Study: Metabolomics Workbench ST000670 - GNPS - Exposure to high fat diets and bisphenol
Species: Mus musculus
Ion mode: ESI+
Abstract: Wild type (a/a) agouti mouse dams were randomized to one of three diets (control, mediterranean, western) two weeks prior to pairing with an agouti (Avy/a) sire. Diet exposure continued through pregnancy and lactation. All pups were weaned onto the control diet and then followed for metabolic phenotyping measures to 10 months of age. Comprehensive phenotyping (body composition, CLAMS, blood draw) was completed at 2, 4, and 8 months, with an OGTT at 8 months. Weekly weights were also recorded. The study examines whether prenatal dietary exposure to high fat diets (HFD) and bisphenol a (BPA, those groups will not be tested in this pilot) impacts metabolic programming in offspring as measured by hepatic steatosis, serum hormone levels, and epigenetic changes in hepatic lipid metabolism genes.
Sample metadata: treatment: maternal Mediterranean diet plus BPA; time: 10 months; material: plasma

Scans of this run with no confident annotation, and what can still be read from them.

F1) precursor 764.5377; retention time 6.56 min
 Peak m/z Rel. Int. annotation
 601.5181       100 C39H69O4+
 742.5365        43
 579.5345        23 C37H71O4+
 764.5399        14 C40H79NO10P+ precursor
 623.5031         3
Call: Tentative composition C40H79NO10P+. Likely class: Glycerophospholipids. This scan alone may not settle the call. Confidence 0.80.

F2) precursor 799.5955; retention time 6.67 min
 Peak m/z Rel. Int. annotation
 799.5998       100 C44H84N2O8P+ precursor
 184.0731        21 C5H15NO4P+
 757.6198        11
 757.5587         4 C42H80NO8P+•
 185.0758         3
 772.5834         2 C43H83NO8P+
 758.5695         2 C42H81NO8P+
 773.5875         1
 186.0777         1
 797.0403         1
 784.5839         1
Call: Tentative composition C44H84N2O8P+. Confidence 0.59.

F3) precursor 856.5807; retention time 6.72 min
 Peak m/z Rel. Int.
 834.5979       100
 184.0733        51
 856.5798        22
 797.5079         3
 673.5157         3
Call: Tentative composition C48H84NNaO8P+. This scan alone may not settle the call. Much of the strong signal is not assigned to this ion.

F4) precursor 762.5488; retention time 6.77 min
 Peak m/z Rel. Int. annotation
 184.0731       100 C5H15NO4P+
 185.0757        40
 186.0776        19
 760.1486         9
 124.9998         4 C2H6O4P+
Call: Tentative composition C44H77NO7P+. Likely class: Glycerophospholipids. Confidence 0.78.

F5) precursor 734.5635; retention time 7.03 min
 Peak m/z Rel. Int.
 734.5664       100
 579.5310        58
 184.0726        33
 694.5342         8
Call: Ion C40H81NO8P+, likely [M+H]+ of C40H80NO8P; structure open.

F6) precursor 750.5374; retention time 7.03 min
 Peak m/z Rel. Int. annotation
 750.5419       100 C43H77NO7P+ precursor
 734.5647        47
 387.2883        44 C25H39O3+
 364.2599        15 C18H39NO4P+
 609.5239        11 C41H69O3+
 184.0726         9 C5H15NO4P+
 579.5315         5 C37H71O4+
 510.2961         2 C27H45NO6P+
 732.5345         2 C43H75NO6P+
 279.2679         2
 266.2828         1
Call: Tentative composition C43H77NO7P+. This scan alone may not settle the call. Confidence 0.65.

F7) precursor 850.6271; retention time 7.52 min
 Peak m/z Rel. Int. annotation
 850.6318       100 C49H89NO8P+ precursor
 184.0728        16 C5H15NO4P+
 826.6285        15
 847.9106         1
Call: Tentative composition C49H89NO8P+.

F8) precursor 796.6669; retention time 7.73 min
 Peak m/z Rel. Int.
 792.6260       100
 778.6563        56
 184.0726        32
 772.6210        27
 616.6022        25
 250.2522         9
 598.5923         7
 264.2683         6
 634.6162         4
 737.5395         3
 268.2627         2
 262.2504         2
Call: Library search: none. No confident formula. Losses from the precursor: H2O to 778.6563, C6H12O6 to 616.6022.

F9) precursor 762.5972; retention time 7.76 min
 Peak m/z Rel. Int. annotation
 762.6003       100 C42H85NO8P+ precursor
 184.0732        27 C5H15NO4P+
 748.6223        25
 641.5111         1 C34H74O8P+
 185.0755         1
Call: Probably PC 34:0, C42H84NO8P, as [M+H]+. Confidence 0.81.

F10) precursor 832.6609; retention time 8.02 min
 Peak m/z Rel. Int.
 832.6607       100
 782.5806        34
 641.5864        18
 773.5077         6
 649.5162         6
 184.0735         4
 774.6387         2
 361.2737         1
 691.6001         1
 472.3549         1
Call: The ion is C48H91NNaO8+. Another ion of the same compound would help confirm this.

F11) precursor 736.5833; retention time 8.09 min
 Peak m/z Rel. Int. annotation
 643.5258       100 C41H71O5+
 369.3516        42 C27H45+
 736.5892        19 C47H78NO5+ precursor
 678.6470        13
 719.5582        12 C47H75O5+
 351.2147         7 C20H31O5+
 642.5799         4
 333.2039         4
 602.5853         4
 678.4705         3
 618.1849         2
 701.5533         2
 243.2088         2
Call: Ion C47H78NO5+, likely [M+NH4]+ of C47H74O5; structure open. This scan alone may not settle the call. Confidence 0.78.

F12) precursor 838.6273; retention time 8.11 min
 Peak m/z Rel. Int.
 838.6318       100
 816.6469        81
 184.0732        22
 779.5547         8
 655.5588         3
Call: Tentative composition C46H90NNaO8P+.

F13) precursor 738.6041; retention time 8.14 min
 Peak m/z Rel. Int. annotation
 579.5345       100 C37H71O4+
 684.2037        59
 369.3498        39 C27H45+
 738.6060        34 C47H80NO5+ precursor
 694.5414        19 C44H72NO5+
 666.6096        11
 429.0878        10
 359.0262        10
 355.0736         6
 439.3447         6
 684.5632         5
 370.3551         5
 703.5403         4
 335.2242         4
Call: Tentative composition C47H80NO5+. Confidence 0.56.

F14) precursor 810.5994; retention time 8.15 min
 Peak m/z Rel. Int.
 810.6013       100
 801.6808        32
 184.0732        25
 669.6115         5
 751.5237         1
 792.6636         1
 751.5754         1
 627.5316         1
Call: The ion is C46H85NO8P+.

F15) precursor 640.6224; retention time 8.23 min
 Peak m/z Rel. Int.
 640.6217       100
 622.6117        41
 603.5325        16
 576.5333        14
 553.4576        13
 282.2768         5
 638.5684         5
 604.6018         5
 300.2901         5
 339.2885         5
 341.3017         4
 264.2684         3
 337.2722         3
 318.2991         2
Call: Ion C40H82NO4+, likely [M+H]+ of C40H81NO4; structure open.

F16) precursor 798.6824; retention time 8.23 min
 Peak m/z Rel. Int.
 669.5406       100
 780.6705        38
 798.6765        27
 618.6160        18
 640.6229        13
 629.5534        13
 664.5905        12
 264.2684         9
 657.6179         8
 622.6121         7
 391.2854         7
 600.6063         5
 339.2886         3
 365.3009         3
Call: Tentative composition C47H92NO8+.

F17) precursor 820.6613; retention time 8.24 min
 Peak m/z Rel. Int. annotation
 820.6620       100 C47H91NNaO8+ precursor
 780.6686        22
 669.5389        20
 618.6159        12
 798.6407         9
 264.2678         7
 798.6774         7
 657.6166         5
 600.6073         3
 629.5522         3 C39H74NaO4+
 391.2845         3
 184.0722         3 C9H12O4+•
 250.2528         2 C17H32N+
 640.6317         2
Call: Tentatively the lipid HexCer 41:1;O2 (C47H91NO8, [M+Na]+). Another ion of the same compound would help confirm this. Confidence 0.69.

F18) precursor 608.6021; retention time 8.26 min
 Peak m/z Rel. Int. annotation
 590.5848       100 C39H76NO2+
 250.2522        46 C17H32N+
 608.5939        26 C39H78NO3+ precursor
 569.4350        22
 369.3513        22
 537.3904        12
 264.2678        11 C18H34N+
 572.5707        10
 584.4975         5
 268.2637         5 C17H34NO+
 383.3642         3
 236.2354         3
 238.2511         3
 478.3761         2
Call: Tentative composition C39H78NO3+. This scan alone may not settle the call. Confidence 0.65.

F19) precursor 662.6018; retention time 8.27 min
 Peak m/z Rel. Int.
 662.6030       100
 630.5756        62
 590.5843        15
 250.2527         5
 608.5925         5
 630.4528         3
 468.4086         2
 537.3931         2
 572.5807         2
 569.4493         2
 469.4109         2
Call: Tentative composition C40H81NNaO4+. Another ion of the same compound would help confirm this.

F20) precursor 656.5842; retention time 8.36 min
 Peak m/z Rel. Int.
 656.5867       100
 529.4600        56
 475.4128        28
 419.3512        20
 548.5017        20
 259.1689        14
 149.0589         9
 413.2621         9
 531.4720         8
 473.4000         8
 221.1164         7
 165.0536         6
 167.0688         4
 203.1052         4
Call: The ion is C39H78NO6+. This scan alone may not settle the call.

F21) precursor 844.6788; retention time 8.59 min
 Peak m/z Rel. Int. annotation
 844.6764       100 C48H95NO8P+ precursor
 760.5815        63 C42H83NO8P+
 184.0727        29 C5H15NO4P+
 760.2155        19
 761.2220         8
 750.6331         7 C42H89NO7P+
 786.6016         5 C44H85NO8P+
 299.0606         4
 827.6666         3
 727.5570         2
 301.0599         2
 505.0987         2
 504.1035         2
 300.0645         2
Call: Ion C48H95NO8P+, likely [M+H]+ of C48H94NO8P; structure open. Confidence 0.74.

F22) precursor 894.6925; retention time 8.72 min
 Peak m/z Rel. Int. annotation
 894.6948       100 C52H97NO8P+ precursor
 828.6817        18 C48H95NO7P+
 184.0727        14 C5H15NO4P+
 828.5526         2
 891.8194         1
Call: Probably PC 44:4, C52H96NO8P, as [M+H]+. Confidence 0.72.

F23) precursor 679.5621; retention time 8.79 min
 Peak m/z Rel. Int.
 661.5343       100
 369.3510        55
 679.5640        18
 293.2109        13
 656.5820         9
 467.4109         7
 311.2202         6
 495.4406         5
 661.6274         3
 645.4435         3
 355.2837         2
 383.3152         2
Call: Tentative composition C45H75O4+. Much of the strong signal is not assigned to this ion.

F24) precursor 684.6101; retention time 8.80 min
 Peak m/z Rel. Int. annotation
 369.3522       100 C27H45+
 684.6176        99 C41H82NO6+ precursor
 661.5372        61
 679.5607        31
 293.2121        22 C18H29O3+
 311.2186        11
 656.5759         8
 467.4108         6 C29H55O4+
 355.2872         5
 679.4263         5
 679.4998         5
 619.1906         5
 243.2142         3
 147.1161         2
Call: Tentative composition C41H82NO6+.

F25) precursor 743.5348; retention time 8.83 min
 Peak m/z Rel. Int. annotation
 369.3506       100 C27H45+
 743.5349        47 C47H76KO4+ precursor
 722.6073        28
 703.5588        21
 705.4987        11
 687.5665         8
 702.5514         5
 722.4716         4
 705.5859         4
 243.2094         3
 370.3541         3
 287.2712         3
 722.5331         3
 722.4985         2
Call: Tentatively the lipid CE 20:4;O2 (C47H76O4, [M+K]+). Another ion of the same compound would help confirm this. Confidence 0.68.

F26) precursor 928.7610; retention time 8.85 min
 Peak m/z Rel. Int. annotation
 928.7589       100 C55H103NNaO8+ precursor
 792.6767        23
 761.5933        20
 629.4753        19 C37H66NaO6+
 631.4913        17
 601.5192        15
 792.5986        14
 293.2109         6 C18H29O3+
 870.6960         6 C52H95NaO8+•
 911.7385         5
 893.7225         5
 575.5015         5
 184.0706         2
 538.3935         2
Call: Tentative composition C55H103NNaO8+. Another ion of the same compound would help confirm this. Confidence 0.83.

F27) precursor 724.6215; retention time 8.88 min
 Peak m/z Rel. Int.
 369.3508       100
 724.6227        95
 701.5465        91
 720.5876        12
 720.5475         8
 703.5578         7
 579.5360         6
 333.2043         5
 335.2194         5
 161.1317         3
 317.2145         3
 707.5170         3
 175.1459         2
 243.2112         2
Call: Tentative composition C47H82NO4+.

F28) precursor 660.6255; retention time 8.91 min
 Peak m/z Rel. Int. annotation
 632.6339       100 C40H83NNaO2+
 264.2689        74 C18H34N+
 660.6259        28 C41H83NNaO3+ precursor
 650.6481        21
 614.6234        12 C40H81NNaO+
 282.2789        11 C18H36NO+
 252.2683         7 C17H34N+
 647.5726         4
 602.6171         3
 368.3907         2
Call: Tentative composition C41H83NNaO3+. Likely class: Sphingolipids. Another ion of the same compound would help confirm this. Confidence 0.88.

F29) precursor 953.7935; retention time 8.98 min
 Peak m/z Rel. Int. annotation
 953.7872       100 C59H105N2O7+ precursor
 737.7471        69 C47H97N2O3+
 632.6337        17 C42H82NO2+
 708.6977        14
 737.6145         9 C44H83NO7+•
 650.6427         5 C42H84NO3+
 184.0721         4
 737.5467         4
 264.2685         3 C18H34N+
  59.0617         3
 852.6948         2
 384.3723         2
 575.5027         2
 614.6238         2
Call: Tentative composition C59H105N2O7+. Another ion of the same compound would help confirm this. Confidence 0.60.
